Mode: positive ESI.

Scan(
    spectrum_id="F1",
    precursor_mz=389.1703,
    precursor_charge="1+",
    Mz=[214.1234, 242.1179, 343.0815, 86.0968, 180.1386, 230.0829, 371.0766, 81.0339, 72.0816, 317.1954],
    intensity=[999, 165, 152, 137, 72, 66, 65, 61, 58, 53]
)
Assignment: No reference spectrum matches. Formula: undetermined. Fragments with one fitting formula: 86.0968 C5H12N+, 81.0339 C5H5O+, 72.0816 C4H10N+. tR 626 s.

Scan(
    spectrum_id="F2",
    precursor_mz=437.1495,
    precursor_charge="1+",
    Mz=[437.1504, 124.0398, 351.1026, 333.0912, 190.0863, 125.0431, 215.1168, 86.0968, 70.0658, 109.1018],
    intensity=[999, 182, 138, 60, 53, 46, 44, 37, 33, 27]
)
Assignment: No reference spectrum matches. Formula: undetermined. Fragments with one fitting formula: 124.0398 C6H6NO2+, 109.1018 C8H13+, 86.0968 C5H12N+, 70.0658 C4H8N+. Often a marker: 86.0968 (leucine or isoleucine immonium), 70.0658 (proline immonium); isomers are possible. tR 626 s.

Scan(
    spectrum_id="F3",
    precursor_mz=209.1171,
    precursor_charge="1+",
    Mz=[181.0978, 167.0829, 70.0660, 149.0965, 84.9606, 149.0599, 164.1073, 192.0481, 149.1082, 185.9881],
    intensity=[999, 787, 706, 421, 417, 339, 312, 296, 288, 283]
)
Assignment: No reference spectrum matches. Formula: undetermined. Mass differences fit C2H4O2 to 149.0965. Fragments with one fitting formula: 167.0829 C8H11N2O2+, 149.1082 C9H13N2+, 149.0965 C10H13O+, 70.0660 C4H8N+. Often a marker: 70.0660 (proline immonium); isomers are possible. tR 626 s.

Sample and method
Source given for the study: cereal vinegar sediment (food)
MS platform: Q Exactive HF-X
Preparation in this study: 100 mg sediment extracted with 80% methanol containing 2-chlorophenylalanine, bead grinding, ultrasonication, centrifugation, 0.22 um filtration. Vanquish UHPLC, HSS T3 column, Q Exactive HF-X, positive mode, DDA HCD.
This injection: extract: 80% methanol; material: cereal vinegar sediment; method: positive mode, HSS T3, Q Exactive HF-X
Project: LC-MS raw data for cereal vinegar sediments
